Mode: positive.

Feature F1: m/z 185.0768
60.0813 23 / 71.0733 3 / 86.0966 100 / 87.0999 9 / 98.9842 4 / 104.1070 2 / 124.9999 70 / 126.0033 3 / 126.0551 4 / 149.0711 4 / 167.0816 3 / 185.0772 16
Ion formula C5H15NO4P+; adduct and structure open. What was isolated is the M+1 isotope of that ion. RT = 22 s

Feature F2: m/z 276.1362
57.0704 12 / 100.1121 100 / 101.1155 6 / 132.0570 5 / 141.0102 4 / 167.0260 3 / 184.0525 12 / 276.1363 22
Small ions: 100.1121 C6H14N+, 57.0704 C4H9+. Ranked ion formulas (unconfirmed): C12H23NO4P+, score 0.50. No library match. RT = 47 s

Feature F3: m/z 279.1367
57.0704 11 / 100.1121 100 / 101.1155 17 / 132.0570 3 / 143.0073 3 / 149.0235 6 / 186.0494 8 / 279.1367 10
Small ions: 100.1121 C6H14N+, 57.0704 C4H9+. Ranked ion formulas (unconfirmed): C11H23N2O4S+, score 0.14. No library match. RT = 48 s

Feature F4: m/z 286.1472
57.0704 6 C4H9+ / 69.0702 4 C5H9+ / 74.0968 3 / 131.0491 14 C9H7O+ / 147.0677 3 / 148.0756 3 / 160.0756 5 / 177.0372 8 / 183.1491 3 / 194.0634 89 / 195.0665 10 / 197.0506 12 C9H11NO2S+• / 208.8832 3 / 212.0741 100 C10H14NO2S+ / 213.0780 11 / 230.0847 35 C10H16NO3S+ / 231.0875 8 / 286.1472 49 C14H24NO3S+ (precursor)
Ion C14H24NO3S+, likely [M+H]+ of C14H23NO3S; structure open. RT = 60 s

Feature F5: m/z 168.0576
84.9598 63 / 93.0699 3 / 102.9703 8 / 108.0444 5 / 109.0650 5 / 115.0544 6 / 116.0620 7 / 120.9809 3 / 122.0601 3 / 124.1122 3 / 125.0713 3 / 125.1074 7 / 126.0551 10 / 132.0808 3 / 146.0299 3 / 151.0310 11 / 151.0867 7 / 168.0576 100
Ion formula probably C9H11ClN+. The call may need more than this one scan. RT = 162 s

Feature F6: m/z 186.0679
72.0811 16 C4H10N+ / 80.0497 7 C5H6N+ / 81.0337 6 C5H5O+ / 81.0700 8 C6H9+ / 84.9599 7 / 98.0964 9 C6H12N+ / 115.1230 6 / 121.0761 7 / 123.0805 7 C8H11O+ / 126.0551 20 / 141.1386 6 / 144.0656 7 / 149.0711 19 / 151.0309 9 C9H8Cl+ / 167.0816 18 / 168.0576 100 C9H11ClN+ / 169.0610 8 / 170.0546 10
Ion formula probably C9H13ClNO+. The call may need more than this one scan. RT = 163 s

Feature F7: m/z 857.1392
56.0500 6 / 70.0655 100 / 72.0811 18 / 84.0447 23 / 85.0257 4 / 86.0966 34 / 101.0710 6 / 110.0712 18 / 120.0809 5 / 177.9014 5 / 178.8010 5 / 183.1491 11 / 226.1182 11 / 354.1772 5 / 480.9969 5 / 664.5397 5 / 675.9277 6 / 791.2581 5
Small ions: 120.0809 C8H10N+, 110.0712 C5H8N3+, 101.0710 C4H9N2O+, 86.0966 C5H12N+, 84.0447 C4H6NO+, 72.0811 C4H10N+, 70.0655 C4H8N+. Possible markers: 110.0712 (histidine immonium), 86.0966 (leucine or isoleucine immonium), 84.0447 (glutamate or glutamine fragment). No confident formula. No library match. RT = 248 s

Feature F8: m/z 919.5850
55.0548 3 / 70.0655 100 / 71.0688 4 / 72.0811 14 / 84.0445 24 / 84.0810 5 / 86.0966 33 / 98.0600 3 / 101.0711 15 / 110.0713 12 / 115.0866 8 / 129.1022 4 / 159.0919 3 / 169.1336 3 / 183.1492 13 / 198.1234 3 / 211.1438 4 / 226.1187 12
Small ions: 115.0866 C5H11N2O+, 110.0713 C5H8N3+, 101.0711 C4H9N2O+, 86.0966 C5H12N+, 84.0445 C4H6NO+, 72.0811 C4H10N+, 70.0655 C4H8N+. Possible markers: 86.0966 (leucine or isoleucine immonium), 84.0445 (glutamate or glutamine fragment), 70.0655 (proline immonium). No confident formula. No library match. RT = 255 s

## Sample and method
Sample origin: Homo sapiens
MS platform: Q Exactive
Sample metadata: material: human milk
Accession: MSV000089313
